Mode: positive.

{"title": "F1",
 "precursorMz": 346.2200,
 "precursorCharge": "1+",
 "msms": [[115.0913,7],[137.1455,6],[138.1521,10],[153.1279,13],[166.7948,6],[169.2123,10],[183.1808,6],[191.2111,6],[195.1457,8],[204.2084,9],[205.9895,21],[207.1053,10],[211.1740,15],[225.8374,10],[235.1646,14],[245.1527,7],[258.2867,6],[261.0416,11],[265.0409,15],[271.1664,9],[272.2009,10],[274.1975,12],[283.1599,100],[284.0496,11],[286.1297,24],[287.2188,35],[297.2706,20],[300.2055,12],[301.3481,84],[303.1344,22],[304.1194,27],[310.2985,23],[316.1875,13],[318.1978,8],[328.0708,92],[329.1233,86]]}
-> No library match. No formula scored well. Fragments with one fitting formula: 153.1279 C10H17O+. Retention 72 s.

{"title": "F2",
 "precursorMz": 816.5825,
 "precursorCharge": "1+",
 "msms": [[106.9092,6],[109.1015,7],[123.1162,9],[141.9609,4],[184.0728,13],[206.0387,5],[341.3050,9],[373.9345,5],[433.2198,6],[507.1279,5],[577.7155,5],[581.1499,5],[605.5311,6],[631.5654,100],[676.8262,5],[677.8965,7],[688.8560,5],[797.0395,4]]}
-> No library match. No formula scored well. Fragments with one fitting formula: 123.1162 C9H15+, 109.1015 C8H13+. Retention 180 s.

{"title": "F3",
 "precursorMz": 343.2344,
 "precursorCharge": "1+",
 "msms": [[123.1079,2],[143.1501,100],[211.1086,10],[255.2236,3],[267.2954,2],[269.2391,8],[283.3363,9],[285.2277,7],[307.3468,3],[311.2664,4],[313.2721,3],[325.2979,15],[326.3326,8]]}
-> Tentative composition C19H32N2NaO2+. Some main peaks are unassigned, so the spectrum may be mixed. Retention 233 s.

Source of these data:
Organism: Homo sapiens
Acquired on: LTQ Orbitrap Velos
Sample: material: primary human airway epithelial cells; method: lipidomics LC-MS/MS positive mode, HSS T3 column, LTQ Orbitrap Velos; treatment: mock infection; time: 48 h
Title: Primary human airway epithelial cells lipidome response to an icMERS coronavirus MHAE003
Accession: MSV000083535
